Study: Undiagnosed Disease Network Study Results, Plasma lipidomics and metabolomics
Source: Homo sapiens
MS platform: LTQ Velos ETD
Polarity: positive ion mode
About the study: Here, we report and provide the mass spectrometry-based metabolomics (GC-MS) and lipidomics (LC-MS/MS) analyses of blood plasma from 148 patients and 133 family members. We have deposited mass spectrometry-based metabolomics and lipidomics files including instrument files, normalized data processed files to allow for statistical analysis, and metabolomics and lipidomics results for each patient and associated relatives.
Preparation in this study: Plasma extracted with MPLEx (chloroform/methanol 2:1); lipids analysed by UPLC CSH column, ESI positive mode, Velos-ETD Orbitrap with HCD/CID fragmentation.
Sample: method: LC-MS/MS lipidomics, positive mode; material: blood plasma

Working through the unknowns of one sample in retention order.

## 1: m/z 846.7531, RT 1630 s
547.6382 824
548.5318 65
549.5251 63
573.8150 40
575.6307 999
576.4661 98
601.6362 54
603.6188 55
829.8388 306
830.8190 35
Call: Ion formula probably C53H100NO6+. This scan alone may not settle the call.

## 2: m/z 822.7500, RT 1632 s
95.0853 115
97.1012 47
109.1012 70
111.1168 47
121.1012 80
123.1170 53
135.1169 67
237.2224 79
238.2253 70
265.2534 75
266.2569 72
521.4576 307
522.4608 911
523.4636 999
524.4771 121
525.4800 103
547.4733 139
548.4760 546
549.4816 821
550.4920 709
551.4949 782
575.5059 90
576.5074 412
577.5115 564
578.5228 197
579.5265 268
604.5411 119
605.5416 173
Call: Ion formula probably C51H100NO6+. This scan alone may not settle the call.

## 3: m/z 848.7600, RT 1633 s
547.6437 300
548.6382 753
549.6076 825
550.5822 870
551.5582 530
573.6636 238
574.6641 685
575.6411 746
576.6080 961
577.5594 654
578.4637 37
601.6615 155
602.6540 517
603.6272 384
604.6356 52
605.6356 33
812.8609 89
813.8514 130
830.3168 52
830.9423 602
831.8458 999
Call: Ion formula probably C53H100NO6+. The selected precursor is its M+2 isotope peak.

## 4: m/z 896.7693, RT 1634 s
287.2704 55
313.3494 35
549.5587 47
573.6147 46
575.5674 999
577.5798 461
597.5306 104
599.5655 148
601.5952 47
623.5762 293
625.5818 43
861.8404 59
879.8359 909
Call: Ion formula probably C57H102NO6+.

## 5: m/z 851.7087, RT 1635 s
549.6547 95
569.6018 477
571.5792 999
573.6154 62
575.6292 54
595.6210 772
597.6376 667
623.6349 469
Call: Likely formula C53H96O6 ([M+Na]+, ion C53H96NaO6+). Class: Glycerolipids. This scan alone may not settle the call.
Annotated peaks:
m/z 595.6210 C43H79+
m/z 623.6349 C41H83O3+

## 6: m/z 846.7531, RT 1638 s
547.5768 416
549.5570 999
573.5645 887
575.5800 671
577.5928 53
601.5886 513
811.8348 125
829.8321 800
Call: The ion is C53H100NO6+. This scan alone may not settle the call.

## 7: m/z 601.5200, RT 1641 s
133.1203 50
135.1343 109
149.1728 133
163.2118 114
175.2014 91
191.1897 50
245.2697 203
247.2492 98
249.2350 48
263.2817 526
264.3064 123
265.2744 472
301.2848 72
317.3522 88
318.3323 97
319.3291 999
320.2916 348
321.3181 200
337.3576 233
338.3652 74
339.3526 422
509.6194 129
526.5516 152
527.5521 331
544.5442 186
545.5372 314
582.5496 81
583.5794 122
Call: Ion formula probably C39H69O4+. This scan alone may not settle the call.

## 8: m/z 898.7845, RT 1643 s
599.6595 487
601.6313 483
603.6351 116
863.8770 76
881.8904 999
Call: The ion is C57H104NO6+. This scan alone may not settle the call.

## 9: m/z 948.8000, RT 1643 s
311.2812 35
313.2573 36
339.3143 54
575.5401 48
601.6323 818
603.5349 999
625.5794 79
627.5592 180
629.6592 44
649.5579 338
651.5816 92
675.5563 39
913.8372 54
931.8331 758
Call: Ion formula probably C61H106NO6+.

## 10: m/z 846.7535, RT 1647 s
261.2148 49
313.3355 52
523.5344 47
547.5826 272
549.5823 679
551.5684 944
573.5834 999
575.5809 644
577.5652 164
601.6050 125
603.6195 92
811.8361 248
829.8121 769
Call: Ion formula probably C53H100NO6+.

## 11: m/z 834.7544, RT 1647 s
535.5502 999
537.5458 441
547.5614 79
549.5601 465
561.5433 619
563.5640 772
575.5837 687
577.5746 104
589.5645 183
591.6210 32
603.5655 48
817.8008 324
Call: Ion formula probably C52H100NO6+.

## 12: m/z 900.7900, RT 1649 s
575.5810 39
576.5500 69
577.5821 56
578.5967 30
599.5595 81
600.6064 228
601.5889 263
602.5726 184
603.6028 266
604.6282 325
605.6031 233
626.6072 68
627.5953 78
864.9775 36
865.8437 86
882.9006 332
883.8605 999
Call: Ion formula probably C57H104NO6+. The selected precursor is its M+2 isotope peak.

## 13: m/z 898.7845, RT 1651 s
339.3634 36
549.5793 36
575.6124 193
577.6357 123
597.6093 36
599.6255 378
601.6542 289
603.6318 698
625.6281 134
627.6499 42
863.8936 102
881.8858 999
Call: Ion formula probably C57H104NO6+.

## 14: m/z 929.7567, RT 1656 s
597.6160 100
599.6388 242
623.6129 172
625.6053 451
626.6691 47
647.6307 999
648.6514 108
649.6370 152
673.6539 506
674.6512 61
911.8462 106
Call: The ion is C59H102NaO6+. This scan alone may not settle the call.

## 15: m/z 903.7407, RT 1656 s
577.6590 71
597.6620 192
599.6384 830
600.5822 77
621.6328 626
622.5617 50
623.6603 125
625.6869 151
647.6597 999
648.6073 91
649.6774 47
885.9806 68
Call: The ion is C57H100NaO6+. This scan alone may not settle the call.
